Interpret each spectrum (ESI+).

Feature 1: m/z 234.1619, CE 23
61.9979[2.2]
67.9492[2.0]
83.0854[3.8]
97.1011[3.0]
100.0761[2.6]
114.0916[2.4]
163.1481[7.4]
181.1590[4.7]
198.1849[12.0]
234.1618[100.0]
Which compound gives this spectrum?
[M+H]+ of C12H24ClNO; a weak lead is 12-chlorododecanamide, NC(=O)CCCCCCCCCCCCl or something close to it. A better scan would help confirm this. Estimated probability 0.62. It comes off at 139 s.
Peaks: 234.1618 = precursor; 198.1849 = C12H24NO+ (loss of HCl); 114.0916 = C6H12NO+ (loss of C6H13Cl); 100.0761 = C5H10NO+ (loss of C7H15Cl); 97.1011 = C7H13+ (loss of C5H12ClNO); 83.0854 = C6H11+ (loss of C6H14ClNO)
Ranked candidates for C12H24ClNO [M+H]+: 12-chlorododecanamide, NC(=O)CCCCCCCCCCCCl 62%; none of these 38%

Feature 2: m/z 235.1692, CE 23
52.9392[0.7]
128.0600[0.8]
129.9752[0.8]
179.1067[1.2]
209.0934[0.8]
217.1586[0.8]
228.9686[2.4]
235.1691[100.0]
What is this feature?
Tentative composition C15H23O2+. It comes off at 136 s.

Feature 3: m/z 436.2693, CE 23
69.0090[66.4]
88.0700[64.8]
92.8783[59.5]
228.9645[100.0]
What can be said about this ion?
Tentative composition C24H38NO6+. Another ion of the same compound would help confirm this. Much of the strong signal is not assigned to this ion. It comes off at 143 s.

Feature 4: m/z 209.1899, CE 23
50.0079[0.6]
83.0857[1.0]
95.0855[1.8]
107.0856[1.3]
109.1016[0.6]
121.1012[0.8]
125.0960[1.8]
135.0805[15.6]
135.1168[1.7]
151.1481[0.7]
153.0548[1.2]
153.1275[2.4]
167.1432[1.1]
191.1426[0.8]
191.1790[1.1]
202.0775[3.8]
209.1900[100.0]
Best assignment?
Ion C14H25O+, likely [M+H]+ of C14H24O; structure open. It comes off at 141 s.

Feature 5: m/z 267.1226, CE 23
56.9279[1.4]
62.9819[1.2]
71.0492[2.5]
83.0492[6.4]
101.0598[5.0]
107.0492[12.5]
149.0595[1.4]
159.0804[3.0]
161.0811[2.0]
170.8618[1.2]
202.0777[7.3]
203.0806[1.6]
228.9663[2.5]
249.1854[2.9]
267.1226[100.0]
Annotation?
Ion C14H19O5+, likely [M+H]+ of C14H18O5; structure open. Estimated probability 0.76. It comes off at 140 s.
Peaks: 267.1226 = precursor; 161.0811 = C7H13O4+ (loss of C7H6O); 159.0804 = C11H11O+ (loss of C3H8O4); 149.0595 = C9H9O2+ (loss of C5H10O3); 107.0492 = C7H7O+ (loss of C7H12O4); 101.0598 = C5H9O2+ (loss of C9H10O3); 83.0492 = C5H7O+ (loss of C9H12O4); 71.0492 = C4H7O+ (loss of C10H12O4)
Ranked candidates for C14H18O5 [M+H]+: COC1CC(O)C2OC(c3ccccc3)OCC2O1 9%; Methyl 4,6-O-benzylidene-3-deoxy-a-glucopyranoside, COC1OC2COC(c3ccccc3)OC2CC1O 8%; CC1OC2COC(c3ccccc3)OC2C(O)C1O 5%; O=C(CCc1ccc(O)cc1)OCC1(CO)COC1 (in silico) 4%; [5-(hydroxymethyl)-2-phenyl-1,3-dioxan-5-yl]methyl acetate, CC(=O)OCC1(CO)COC(c2ccccc2)OC1 (in silico) 3%; none of these 71%

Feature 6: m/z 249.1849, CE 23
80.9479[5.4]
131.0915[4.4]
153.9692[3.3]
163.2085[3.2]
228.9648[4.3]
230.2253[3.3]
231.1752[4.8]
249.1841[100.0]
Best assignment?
The ion is C16H25O2+. A better scan would help confirm this. It comes off at 145 s.

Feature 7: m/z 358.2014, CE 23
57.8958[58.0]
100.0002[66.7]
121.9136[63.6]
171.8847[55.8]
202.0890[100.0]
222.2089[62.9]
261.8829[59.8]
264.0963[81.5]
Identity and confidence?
Tentative composition C21H28NO4+. A better scan would help confirm this. Much of the strong signal is not assigned to this ion. It comes off at 145 s.

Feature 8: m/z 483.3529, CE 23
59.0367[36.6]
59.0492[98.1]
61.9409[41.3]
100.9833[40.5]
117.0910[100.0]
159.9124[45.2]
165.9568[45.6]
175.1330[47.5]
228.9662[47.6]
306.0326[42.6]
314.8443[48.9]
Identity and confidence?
Likely PPG (8), CC(O)COC(C)COC(C)COC(C)COC(C)COC(C)COC(C)COC(C)CO (C24H50O9, [M+H]+). The spectrum may be mixed. It comes off at 139 s.

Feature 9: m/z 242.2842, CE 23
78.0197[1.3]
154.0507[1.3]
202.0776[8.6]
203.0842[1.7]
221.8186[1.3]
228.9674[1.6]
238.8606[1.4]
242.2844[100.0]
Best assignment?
Tentative composition C16H36N+. It comes off at 140 s.

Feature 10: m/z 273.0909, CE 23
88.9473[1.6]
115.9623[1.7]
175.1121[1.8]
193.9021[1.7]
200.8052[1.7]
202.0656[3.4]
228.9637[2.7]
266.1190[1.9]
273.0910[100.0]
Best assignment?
Tentative composition C19H13O2+. A better scan would help confirm this. It comes off at 137 s.

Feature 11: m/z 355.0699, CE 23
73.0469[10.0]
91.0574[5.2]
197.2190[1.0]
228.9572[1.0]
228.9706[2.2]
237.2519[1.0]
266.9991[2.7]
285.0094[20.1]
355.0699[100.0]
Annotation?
Reads as siloxane background ion. Estimated probability 0.95. It comes off at 140 s.

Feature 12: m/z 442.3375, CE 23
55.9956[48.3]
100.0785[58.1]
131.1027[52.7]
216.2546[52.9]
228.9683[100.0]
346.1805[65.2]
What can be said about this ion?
Tentative composition C21H48NO8+. Another ion of the same compound would help confirm this. It comes off at 146 s.

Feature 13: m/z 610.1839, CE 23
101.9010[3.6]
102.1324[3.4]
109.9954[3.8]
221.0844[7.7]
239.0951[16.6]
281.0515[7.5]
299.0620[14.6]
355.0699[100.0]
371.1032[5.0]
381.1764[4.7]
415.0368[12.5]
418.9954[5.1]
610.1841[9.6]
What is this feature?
Reads as siloxane background ion. Estimated probability 0.95. It comes off at 136 s.

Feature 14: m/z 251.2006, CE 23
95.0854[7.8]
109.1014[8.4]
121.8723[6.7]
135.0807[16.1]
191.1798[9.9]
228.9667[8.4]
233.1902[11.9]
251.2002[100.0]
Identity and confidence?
[M+H]+ of C16H26O2; best candidate, uncertain: Sclareolide, CC1(C)CCCC2(C)C1CCC1(C)OC(=O)CC12. Estimated probability 0.53. The spectrum may be mixed. It comes off at 145 s.
Peaks: 251.2002 = precursor; 233.1902 = C16H25O+ (loss of H2O); 191.1798 = C14H23+ (loss of C2H4O2); 135.0807 = C9H11O+ (loss of C7H16O); 109.1014 = C8H13+ (loss of C8H14O2); 95.0854 = C7H11+ (loss of C9H16O2)
Ranked candidates for C16H26O2 [M+H]+: Sclareolide, CC1(C)CCCC2(C)C1CCC1(C)OC(=O)CC12 53%; CC1CCC2C(C)(C)CCCC23OC(=O)CC13C 12%; CC1CCC2C(C)(C)CCCC23CC(=O)OC13C 12%; none of these 23%

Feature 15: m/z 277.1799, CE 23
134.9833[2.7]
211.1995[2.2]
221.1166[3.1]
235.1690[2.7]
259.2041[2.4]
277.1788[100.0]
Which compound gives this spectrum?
Tentative composition C17H25O3+. The spectrum may be mixed. It comes off at 144 s.

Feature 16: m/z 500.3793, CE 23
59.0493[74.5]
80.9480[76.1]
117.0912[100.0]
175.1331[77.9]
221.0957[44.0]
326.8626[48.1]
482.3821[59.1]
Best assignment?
Likely PPG (8), CC(O)COC(C)COC(C)COC(C)COC(C)COC(C)COC(C)COC(C)CO (C24H50O9, [M+NH4]+). Class: Organooxygen compounds. Estimated probability 0.88. It comes off at 139 s.
Peaks: 175.1331 = C9H19O3+; 117.0912 = C6H13O2+; 59.0493 = C3H7O+
Ranked candidates for C24H50O9 [M+NH4]+: PPG (8), CC(O)COC(C)COC(C)COC(C)COC(C)COC(C)COC(C)COC(C)CO 88%; none of these 12%

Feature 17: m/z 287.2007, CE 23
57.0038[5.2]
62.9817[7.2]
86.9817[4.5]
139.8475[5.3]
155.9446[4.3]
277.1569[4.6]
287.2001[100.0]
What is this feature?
Tentative composition C19H27O2+. A better scan would help confirm this. It comes off at 137 s.

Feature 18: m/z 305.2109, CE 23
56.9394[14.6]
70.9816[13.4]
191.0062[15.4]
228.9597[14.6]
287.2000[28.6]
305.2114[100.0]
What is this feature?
Ion C19H29O3+, likely [M+H]+ of C19H28O3; structure open. It comes off at 143 s.

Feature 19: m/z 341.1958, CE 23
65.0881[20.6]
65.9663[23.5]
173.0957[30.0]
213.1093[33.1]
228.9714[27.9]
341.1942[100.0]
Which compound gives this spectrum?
Tentative composition C18H29O6+. Another ion of the same compound would help confirm this. It comes off at 142 s.

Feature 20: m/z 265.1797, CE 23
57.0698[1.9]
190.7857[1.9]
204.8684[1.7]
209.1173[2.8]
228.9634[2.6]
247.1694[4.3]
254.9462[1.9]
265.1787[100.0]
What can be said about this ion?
Tentative composition C16H25O3+. Estimated probability 0.73. The spectrum may be mixed. It comes off at 138 s.
Peaks: 265.1787 = precursor; 247.1694 = C16H23O2+ (loss of H2O); 209.1173 = C12H17O3+ (loss of C4H8); 57.0698 = C4H9+
Ranked candidates for C16H24O3 [M+H]+: CC(=O)c1c(O)c(C(C)(C)C)cc(C(C)(C)C)c1O 11%; CC(C)(C)C(=O)Oc1ccc(C(O)C(C)(C)C)cc1 3%; 3,5-ditert-butyl-4-methoxybenzoic acid, COc1c(C(C)(C)C)cc(C(=O)O)cc1C(C)(C)C 3%; none of these 83%

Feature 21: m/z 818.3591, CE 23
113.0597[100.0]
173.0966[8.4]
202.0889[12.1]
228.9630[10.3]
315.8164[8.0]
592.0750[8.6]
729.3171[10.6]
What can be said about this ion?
Tentative composition C41H56NO16+. Estimated probability 0.57. It comes off at 146 s.
Peaks: 173.0966 = C12H13O+; 113.0597 = C6H9O2+

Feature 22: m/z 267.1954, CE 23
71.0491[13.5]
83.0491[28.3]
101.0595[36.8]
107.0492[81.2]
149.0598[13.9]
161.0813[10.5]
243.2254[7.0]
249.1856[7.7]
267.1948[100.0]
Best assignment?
Tentative composition C16H27O3+. Estimated probability 0.85. The spectrum may be mixed. It comes off at 142 s.
Peaks: 267.1948 = precursor; 249.1856 = C16H25O2+ (loss of H2O); 107.0492 = C7H7O+ (loss of C9H20O2); 101.0595 = C5H9O2+ (loss of C11H18O); 83.0491 = C5H7O+ (loss of C11H20O2); 71.0491 = C4H7O+ (loss of C12H20O2)

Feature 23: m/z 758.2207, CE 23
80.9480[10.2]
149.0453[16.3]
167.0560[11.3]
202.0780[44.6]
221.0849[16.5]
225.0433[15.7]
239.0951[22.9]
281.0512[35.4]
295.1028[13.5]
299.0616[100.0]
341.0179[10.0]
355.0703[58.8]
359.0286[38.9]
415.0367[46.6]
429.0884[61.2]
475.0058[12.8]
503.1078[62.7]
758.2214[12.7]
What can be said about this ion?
No formula scored well. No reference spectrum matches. It comes off at 141 s.

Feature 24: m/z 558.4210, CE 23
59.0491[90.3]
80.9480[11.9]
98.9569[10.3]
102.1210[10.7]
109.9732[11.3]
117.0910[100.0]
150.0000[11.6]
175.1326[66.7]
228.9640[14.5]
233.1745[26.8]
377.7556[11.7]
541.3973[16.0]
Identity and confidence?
Likely PPG (9), CC(O)COC(C)COC(C)COC(C)COC(C)COC(C)COC(C)COC(C)COC(C)CO (C27H56O10, [M+NH4]+). Class: Organooxygen compounds. Estimated probability 0.84. It comes off at 145 s.
Peaks: 233.1745 = C12H25O4+; 175.1326 = C9H19O3+; 117.0910 = C6H13O2+; 59.0491 = C3H7O+
Ranked candidates for C27H56O10 [M+NH4]+: PPG (9), CC(O)COC(C)COC(C)COC(C)COC(C)COC(C)COC(C)COC(C)COC(C)CO 84%; none of these 16%

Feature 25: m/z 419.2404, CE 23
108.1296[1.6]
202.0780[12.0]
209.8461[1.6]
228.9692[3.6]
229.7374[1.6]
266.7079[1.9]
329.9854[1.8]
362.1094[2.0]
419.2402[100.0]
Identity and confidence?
Tentative composition C22H36NaO6+. Another ion of the same compound would help confirm this. It comes off at 141 s.

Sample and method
Source: Homo sapiens
MS platform: Thermo Orbitrap Exploris 240
Run details: material: cultured fibroblast cells; treatment: HCMV infection (TB40/E-GFP); strain: HFF-hTERT fibroblasts; time: 48 hours post infection; sample source: Primary human fibroblast cells (HFF); chromatography: Reversed phase; Phenomenex Kinetex C18 (100 x 2.1mm,2.6um)
Dataset: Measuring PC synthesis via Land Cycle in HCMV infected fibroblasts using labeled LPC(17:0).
